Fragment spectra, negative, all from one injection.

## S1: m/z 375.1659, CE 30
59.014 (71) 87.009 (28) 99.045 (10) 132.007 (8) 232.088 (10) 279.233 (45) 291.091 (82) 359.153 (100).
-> Tentative composition C17H27O9-. This ion alone may not settle the call. Some main peaks are unassigned, so the spectrum may be mixed. The spectrum may be mixed. tR 4.2 min.

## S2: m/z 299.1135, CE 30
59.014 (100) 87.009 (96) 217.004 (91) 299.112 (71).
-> Fragment formulas: 87.009 C3H3O3-, 59.014 C2H3O2-. Tentative composition C14H19O7-. Confidence 0.90. The spectrum may be mixed. tR 4.2 min.

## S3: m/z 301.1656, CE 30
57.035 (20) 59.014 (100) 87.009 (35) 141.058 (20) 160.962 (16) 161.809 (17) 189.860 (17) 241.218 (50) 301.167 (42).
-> Peaks explained: 87.009 C3H3O3-, 59.014 C2H3O2-, 57.035 C3H5O-. Tentative composition C15H25O6-. Confidence 0.83. The spectrum may be mixed. tR 4.2 min.

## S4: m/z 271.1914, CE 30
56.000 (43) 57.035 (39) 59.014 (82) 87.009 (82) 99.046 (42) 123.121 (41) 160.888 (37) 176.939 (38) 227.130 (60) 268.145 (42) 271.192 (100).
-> Peaks explained: 227.130 C12H19O4-, 87.009 C3H3O3-, 59.014 C2H3O2-. Tentative composition C15H27O4-. Confidence 0.79. The spectrum may be mixed. tR 4.2 min.

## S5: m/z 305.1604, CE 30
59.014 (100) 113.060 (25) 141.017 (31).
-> Tentative composition C14H25O7-. A better scan would help confirm this. Confidence 0.88. The spectrum may be mixed. tR 4.2 min.

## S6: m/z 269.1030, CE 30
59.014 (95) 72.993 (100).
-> Tentative composition C13H17O6-. Confidence 0.62. The spectrum may be mixed. tR 4.2 min.

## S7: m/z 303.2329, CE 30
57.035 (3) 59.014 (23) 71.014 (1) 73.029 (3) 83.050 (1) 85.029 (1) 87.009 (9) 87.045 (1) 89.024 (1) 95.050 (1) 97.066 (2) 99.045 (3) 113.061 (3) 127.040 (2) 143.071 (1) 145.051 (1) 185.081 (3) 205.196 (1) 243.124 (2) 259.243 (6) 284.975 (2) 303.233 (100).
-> Main product ions: 259.243 C19H31-, 113.061 C6H9O2-, 73.029 C3H5O2-, 59.014 C2H3O2-. Tentatively the lipid FA 20:4 (C20H32O2, [M-H]-). Confidence 0.53. tR 4.2 min.

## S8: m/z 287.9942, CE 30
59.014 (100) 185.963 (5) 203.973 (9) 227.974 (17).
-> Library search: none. Ranked ion formulas (unconfirmed): C8H8N3O5P2- (score 0.60, explains 85%); C6H11NO8PS- (score 0.23, explains 85%). Top candidate: [M-H]- of C8H9N3O5P2. Assuming C8H8N3O5P2-: peaks explained: 227.974 C6H4N3O3P2-, 203.973 C4H4N3O3P2-, 59.014 C2H3O2-. Neutral losses: C2H4O2 to 227.974. tR 4.2 min.

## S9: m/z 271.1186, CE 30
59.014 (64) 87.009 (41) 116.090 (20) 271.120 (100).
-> Fragment formulas: 87.009 C3H3O3-, 59.014 C2H3O2-. Tentative composition C13H19O6-. Confidence 0.74. tR 4.2 min.

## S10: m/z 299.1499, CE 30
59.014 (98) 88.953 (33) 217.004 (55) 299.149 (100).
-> Tentative composition C15H23O6-. A better scan would help confirm this. Confidence 0.72. The spectrum may be mixed. tR 4.2 min.

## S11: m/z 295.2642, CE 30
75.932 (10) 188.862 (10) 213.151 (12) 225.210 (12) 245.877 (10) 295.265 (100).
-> Tentative composition C19H35O2-. A better scan would help confirm this. tR 4.2 min.

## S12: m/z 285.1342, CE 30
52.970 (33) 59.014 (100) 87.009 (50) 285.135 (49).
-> Fragments: 87.009 C3H3O3-, 59.014 C2H3O2-. Ion C14H21O6-, likely [M-H]- of C14H22O6; structure open. Confidence 0.74. The spectrum may be mixed. tR 4.2 min.

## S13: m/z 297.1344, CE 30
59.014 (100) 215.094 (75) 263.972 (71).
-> Tentative composition C15H21O6-. A better scan would help confirm this. The spectrum may be mixed. tR 4.2 min.

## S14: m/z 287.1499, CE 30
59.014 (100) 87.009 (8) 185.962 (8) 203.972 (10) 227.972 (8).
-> Fragments: 87.009 C3H3O3-, 59.014 C2H3O2-. Tentative composition C14H23O6-. Confidence 0.57. The spectrum may be mixed. tR 4.2 min.

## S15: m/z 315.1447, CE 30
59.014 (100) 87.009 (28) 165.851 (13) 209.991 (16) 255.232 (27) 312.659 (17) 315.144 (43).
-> Tentative composition C15H23O7-. A better scan would help confirm this. Confidence 0.71. tR 4.2 min.

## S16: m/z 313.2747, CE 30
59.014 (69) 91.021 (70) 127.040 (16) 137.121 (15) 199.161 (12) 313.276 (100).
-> Tentative composition C19H37O3-. A better scan would help confirm this. The spectrum may be mixed. tR 4.2 min.

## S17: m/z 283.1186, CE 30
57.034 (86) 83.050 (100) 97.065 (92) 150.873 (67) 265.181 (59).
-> Assigned ions: 97.065 C6H9O-, 83.050 C5H7O-, 57.034 C3H5O-. Tentative composition C14H19O6-. Confidence 0.89. The spectrum may be mixed. tR 4.2 min.
Possible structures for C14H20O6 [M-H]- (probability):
5% C#CCC(CCCCC1(C)OCCO1)(C(=O)O)C(=O)O
5% C=C(C(C)=O)C(C)C1OCC2C(C(=O)O)COC2(C)O1 (in silico)
3% C=C(C(C)=O)C(C)C1OC2OCC(C)C2C(C(=O)O)O1 (in silico)
87% other

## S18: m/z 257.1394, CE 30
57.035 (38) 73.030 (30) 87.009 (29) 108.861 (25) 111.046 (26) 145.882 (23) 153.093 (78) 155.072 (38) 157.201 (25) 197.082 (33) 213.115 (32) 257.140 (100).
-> Ion formula C13H21O5-; adduct and structure open. A better scan would help confirm this. Confidence 0.95. The spectrum may be mixed. tR 4.2 min.

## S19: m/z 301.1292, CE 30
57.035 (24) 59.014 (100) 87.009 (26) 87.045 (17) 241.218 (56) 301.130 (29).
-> Fragment formulas: 87.009 C3H3O3-, 59.014 C2H3O2-. Tentative composition C14H21O7-. Confidence 0.64. The spectrum may be mixed. tR 4.2 min.

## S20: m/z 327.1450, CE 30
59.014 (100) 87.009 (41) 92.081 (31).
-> Fragments: 87.009 C3H3O3-, 59.014 C2H3O2-. Tentative composition C16H23O7-. Confidence 0.81. The spectrum may be mixed. tR 4.2 min.

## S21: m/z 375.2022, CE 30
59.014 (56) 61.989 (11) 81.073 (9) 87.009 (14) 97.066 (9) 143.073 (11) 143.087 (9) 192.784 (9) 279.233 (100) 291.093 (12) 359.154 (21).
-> Tentative composition C18H31O8-. A better scan would help confirm this. Some main peaks are unassigned, so the spectrum may be mixed. The spectrum may be mixed. tR 4.2 min.

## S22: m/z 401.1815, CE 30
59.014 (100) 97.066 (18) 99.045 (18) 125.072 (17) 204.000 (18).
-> Assigned ions: 99.045 C5H7O2-, 97.066 C6H9O-, 59.014 C2H3O2-. Tentative composition C19H29O9-. Confidence 0.62. The spectrum may be mixed. tR 4.2 min.

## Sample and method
Organism: Caenorhabditis elegans
Instrument: Thermo Orbitrap ID-X Tribrid
Preparation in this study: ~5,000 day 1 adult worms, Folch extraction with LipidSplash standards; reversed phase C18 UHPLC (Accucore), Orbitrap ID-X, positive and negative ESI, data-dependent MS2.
Run details: genotype: wild type; method: negative mode lipidomics, C18; time: day 1 adult; medium: NGM plates with OP50, 51 mM NaCl; material: whole worms (day 1 adults)
Study: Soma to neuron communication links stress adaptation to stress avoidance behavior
